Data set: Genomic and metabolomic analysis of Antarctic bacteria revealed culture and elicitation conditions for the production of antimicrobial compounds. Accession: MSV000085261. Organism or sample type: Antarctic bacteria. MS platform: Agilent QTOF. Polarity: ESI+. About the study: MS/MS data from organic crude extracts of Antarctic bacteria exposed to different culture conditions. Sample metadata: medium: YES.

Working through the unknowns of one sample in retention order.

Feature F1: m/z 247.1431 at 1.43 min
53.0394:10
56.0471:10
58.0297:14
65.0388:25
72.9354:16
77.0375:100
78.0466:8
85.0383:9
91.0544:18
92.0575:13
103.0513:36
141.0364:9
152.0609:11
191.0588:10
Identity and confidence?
Best ion formula, uncertain: C14H19N2O2+. Estimated probability 0.58.

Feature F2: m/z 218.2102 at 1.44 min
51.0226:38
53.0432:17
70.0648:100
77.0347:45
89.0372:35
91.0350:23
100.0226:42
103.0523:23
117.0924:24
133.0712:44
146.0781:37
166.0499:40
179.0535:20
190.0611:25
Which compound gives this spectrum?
Best ion formula, uncertain: C12H28NO2+. This scan alone may not settle the call. Some main peaks are unassigned, so the spectrum may be mixed.

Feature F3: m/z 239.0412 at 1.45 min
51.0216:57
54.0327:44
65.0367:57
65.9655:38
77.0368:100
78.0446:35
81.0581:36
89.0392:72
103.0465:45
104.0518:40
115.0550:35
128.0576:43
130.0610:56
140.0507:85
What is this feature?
Low-mass fragments fit 54.0327 C3H4N+.

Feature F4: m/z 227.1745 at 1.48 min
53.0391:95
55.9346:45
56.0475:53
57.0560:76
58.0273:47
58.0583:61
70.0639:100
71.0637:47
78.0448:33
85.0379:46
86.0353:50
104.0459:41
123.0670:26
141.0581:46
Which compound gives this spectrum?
Best ion formula, uncertain: C12H23N2O2+. This scan alone may not settle the call. Estimated probability 0.71.
Ranked candidates for C12H22N2O2 [M+H]+: 0.10 1-N,2-N-bis(prop-2-enoxy)cyclohexane-1,2-diamine, C=CCONC1CCCCC1NOCC=C | 0.08 CC(=NOCC(O)CNC(C)(C)C)C1C=C1 (in silico) | 0.82 none of these

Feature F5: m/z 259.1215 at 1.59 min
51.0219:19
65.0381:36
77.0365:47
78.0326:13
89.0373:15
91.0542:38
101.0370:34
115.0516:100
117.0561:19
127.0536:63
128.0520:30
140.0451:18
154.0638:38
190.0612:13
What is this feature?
Likely formula C18H14N2 ([M+H]+, ion C18H15N2+). This scan alone may not settle the call. Estimated probability 0.89.
Ranked candidates for C18H14N2 [M+H]+: 0.07 1-benzyl-9H-pyrido[3,4-b]indole, c1ccc(Cc2nccc3c2[nH]c2ccccc23)cc1 | 0.03 Marinoquinoline C, c1ccc(Cc2nc3ccccc3c3cc[nH]c23)cc1 | 0.90 none of these

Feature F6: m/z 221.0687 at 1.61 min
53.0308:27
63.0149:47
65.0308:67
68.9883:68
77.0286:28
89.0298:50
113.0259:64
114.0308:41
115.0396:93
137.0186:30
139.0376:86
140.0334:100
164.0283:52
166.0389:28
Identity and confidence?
Composition C14H9N2O+; not identified further. This scan alone may not settle the call. Some main peaks are unassigned, so the spectrum may be mixed.

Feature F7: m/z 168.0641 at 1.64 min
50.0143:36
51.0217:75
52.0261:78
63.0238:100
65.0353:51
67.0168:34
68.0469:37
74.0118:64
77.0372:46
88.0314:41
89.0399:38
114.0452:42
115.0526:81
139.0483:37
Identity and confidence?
Best ion formula, uncertain: C8H10NO3+. This scan alone may not settle the call.

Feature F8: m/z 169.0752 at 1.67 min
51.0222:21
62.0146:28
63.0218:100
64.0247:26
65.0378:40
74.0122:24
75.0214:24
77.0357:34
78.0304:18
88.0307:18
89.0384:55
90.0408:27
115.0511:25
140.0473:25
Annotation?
Likely formula C11H8N2 ([M+H]+, ion C11H9N2+). This scan alone may not settle the call. Estimated probability 0.93.
Ranked candidates for C11H8N2 [M+H]+: 0.18 Norharman, c1ccc2c(c1)[nH]c1cnccc12 | 0.07 C1=Cc2c[nH]c3cccc(c23)C=N1 | 0.75 none of these

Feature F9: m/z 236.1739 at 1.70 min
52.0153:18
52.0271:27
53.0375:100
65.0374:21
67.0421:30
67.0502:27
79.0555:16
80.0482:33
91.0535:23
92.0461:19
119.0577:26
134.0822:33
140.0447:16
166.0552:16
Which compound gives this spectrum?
Best ion formula, uncertain: C13H22N3O+. This ion alone may not settle the call. Estimated probability 0.56.

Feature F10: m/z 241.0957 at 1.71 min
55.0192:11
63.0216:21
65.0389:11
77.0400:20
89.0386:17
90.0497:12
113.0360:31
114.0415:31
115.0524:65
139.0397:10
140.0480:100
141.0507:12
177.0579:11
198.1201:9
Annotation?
Best ion formula, uncertain: C14H13N2O2+. This scan alone may not settle the call. Estimated probability 0.67.
Ranked candidates for C14H12N2O2 [M+H]+: 0.21 CCOC(=O)c1cc2c(cn1)[nH]c1ccccc12 | 0.03 ethyl (E)-2-cyano-3-(1H-indol-3-yl)prop-2-enoate, CCOC(=O)C(C#N)=Cc1c[nH]c2ccccc12 | 0.76 none of these

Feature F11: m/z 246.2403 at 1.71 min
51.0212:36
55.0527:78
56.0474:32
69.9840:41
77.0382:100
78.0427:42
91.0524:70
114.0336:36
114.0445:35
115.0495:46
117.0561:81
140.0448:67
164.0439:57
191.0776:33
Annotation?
Best ion formula, uncertain: C14H32NO2+. This scan alone may not settle the call. Some main peaks are unassigned, so the spectrum may be mixed.

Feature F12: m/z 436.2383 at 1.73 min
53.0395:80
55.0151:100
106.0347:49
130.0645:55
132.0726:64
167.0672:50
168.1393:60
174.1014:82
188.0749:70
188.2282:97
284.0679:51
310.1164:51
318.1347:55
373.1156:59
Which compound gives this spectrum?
Low-mass fragments fit 168.1393 C10H18NO+, 53.0395 C4H5+.

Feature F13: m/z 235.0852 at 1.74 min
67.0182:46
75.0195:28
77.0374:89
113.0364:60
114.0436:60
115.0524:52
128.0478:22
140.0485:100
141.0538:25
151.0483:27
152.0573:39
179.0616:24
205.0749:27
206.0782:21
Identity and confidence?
Precursor loses CH2O to 205.0749. Likely formula C15H10N2O ([M+H]+, ion C15H11N2O+). Estimated probability 0.90.
Ranked candidates for C15H10N2O [M+H]+: 0.16 Cc1cc(=O)c2nccc3c4ccccc4n1c23 | 0.84 none of these

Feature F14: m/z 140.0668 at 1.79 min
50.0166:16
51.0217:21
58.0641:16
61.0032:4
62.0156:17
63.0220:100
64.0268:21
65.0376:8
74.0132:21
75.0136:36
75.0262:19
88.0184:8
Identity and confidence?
Likely formula C5H11NO2 ([M+Na]+, ion C5H11NNaO2+). This ion alone may not settle the call. Estimated probability 0.88.

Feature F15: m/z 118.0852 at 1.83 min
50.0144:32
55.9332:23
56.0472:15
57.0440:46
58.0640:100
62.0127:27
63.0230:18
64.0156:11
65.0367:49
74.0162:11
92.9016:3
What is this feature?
Precursor loses C2H4O2 to 58.0640. Best ion formula, uncertain: C5H12NO2+. Estimated probability 0.73.

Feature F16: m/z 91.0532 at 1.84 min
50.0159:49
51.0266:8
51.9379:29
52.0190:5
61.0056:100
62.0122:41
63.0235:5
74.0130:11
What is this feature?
Composition C7H7+; not identified further. This scan alone may not settle the call. Estimated probability 0.92.

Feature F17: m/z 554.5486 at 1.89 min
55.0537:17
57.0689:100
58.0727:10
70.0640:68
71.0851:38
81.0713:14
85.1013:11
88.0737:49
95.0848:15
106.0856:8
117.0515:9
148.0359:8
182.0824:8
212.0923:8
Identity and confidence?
Best ion formula, uncertain: C35H72NO3+. Estimated probability 0.88.

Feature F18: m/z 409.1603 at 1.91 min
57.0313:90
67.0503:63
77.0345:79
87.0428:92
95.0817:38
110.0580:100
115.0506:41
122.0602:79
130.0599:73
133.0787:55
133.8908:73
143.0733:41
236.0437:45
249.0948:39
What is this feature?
Low-mass fragments fit 87.0428 C4H7O2+.

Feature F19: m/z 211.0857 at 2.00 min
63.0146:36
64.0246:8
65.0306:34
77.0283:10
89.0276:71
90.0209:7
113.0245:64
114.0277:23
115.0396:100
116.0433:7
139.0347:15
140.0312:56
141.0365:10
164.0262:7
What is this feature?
Best ion formula, uncertain: C13H11N2O+. This scan alone may not settle the call. Some main peaks are unassigned, so the spectrum may be mixed.

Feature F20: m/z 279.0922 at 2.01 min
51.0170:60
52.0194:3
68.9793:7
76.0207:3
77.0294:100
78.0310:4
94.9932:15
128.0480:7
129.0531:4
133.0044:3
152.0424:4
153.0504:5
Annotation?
Best ion formula, uncertain: C8H15N4O7+. This scan alone may not settle the call. Some main peaks are unassigned, so the spectrum may be mixed.

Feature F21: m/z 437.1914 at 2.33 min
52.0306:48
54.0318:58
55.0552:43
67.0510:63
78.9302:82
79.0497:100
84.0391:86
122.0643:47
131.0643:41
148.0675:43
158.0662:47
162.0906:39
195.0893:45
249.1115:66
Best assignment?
Best ion formula, uncertain: C24H30NaO6+. This scan alone may not settle the call. Some main peaks are unassigned, so the spectrum may be mixed.

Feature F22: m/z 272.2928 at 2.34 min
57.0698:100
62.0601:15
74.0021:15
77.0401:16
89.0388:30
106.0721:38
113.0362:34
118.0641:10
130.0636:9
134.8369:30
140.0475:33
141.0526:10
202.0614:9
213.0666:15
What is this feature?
Best ion formula, uncertain: C17H38NO+. This scan alone may not settle the call. Some main peaks are unassigned, so the spectrum may be mixed.

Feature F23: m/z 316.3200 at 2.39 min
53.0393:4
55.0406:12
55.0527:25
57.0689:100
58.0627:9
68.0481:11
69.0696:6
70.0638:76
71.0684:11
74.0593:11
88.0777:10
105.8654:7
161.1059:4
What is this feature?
[M+H]+ of C19H41NO2; a weak lead is 2-[2-hydroxyethyl(pentadecyl)amino]ethanol, CCCCCCCCCCCCCCCN(CCO)CCO or something close to it. Likely class: Organonitrogen compounds. Estimated probability 0.54.
Ranked candidates for C19H41NO2 [M+H]+: 0.54 2-[2-hydroxyethyl(pentadecyl)amino]ethanol, CCCCCCCCCCCCCCCN(CCO)CCO | 0.46 none of these

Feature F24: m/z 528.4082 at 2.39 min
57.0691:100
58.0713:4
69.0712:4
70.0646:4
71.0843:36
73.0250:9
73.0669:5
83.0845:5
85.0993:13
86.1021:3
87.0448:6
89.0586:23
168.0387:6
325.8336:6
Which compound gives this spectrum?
[M+NH4]+ of C26H54O9; a weak lead is CCCCCCCCCCOCCOCCOCCOCCOCCOCCOCCOCCO or something close to it. Estimated probability 0.61.
Ranked candidates for C26H54O9 [M+NH4]+: 0.61 CCCCCCCCCCOCCOCCOCCOCCOCCOCCOCCOCCO | 0.39 none of these

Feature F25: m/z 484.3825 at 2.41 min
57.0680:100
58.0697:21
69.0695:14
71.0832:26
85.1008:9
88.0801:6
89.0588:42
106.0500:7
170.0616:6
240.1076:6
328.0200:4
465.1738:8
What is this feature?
Composition C24H54NO8+; not identified further. This scan alone may not settle the call. Some main peaks are unassigned, so the spectrum may be mixed.

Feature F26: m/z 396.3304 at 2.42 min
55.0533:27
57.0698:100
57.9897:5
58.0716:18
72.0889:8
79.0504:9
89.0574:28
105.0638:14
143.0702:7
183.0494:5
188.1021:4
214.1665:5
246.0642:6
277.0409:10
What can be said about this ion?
Likely formula C20H42O6 ([M+NH4]+, ion C20H46NO6+). This scan alone may not settle the call. Estimated probability 0.71.
Ranked candidates for C20H42O6 [M+NH4]+: 0.27 2-[2-[2-[2-(2-decoxyethoxy)ethoxy]ethoxy]ethoxy]ethanol, CCCCCCCCCCOCCOCCOCCOCCOCCO | 0.06 2-[2-[12-[2-(2-hydroxyethoxy)ethoxy]dodecoxy]ethoxy]ethanol, OCCOCCOCCCCCCCCCCCCOCCOCCO | 0.67 none of these

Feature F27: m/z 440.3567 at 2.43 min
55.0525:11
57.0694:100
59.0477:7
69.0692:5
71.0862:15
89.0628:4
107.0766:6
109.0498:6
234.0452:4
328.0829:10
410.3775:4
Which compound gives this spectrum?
Likely formula C22H46O7 ([M+NH4]+, ion C22H50NO7+). Estimated probability 0.82.
Ranked candidates for C22H46O7 [M+NH4]+: 0.50 CCCCCCCCCCOCCOCCOCCOCCOCCOCCO | 0.50 none of these

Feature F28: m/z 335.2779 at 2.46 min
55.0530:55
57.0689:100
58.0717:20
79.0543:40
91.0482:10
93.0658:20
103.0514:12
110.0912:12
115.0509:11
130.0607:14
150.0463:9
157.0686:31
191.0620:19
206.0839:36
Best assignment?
Likely formula C18H38O5 ([M+H]+, ion C18H39O5+). Likely class: Organooxygen compounds. This scan alone may not settle the call. Estimated probability 0.92.
Ranked candidates for C18H38O5 [M+H]+: 0.42 2-[2-[2-(2-decoxyethoxy)ethoxy]ethoxy]ethanol, CCCCCCCCCCOCCOCCOCCOCCO | 0.05 2-[2-[2-[2-(3-methylnonoxy)ethoxy]ethoxy]ethoxy]ethanol, CCCCCCC(C)CCOCCOCCOCCOCCO | 0.53 none of these

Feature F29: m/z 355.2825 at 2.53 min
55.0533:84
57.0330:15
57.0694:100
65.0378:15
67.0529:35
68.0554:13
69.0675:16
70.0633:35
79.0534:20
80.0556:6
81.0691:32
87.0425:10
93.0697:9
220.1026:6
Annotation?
Low-mass fragments fit 70.0633 C4H8N+, 57.0694 C4H9+, 55.0533 C4H7+. Possible markers: 70.0633 (proline immonium).
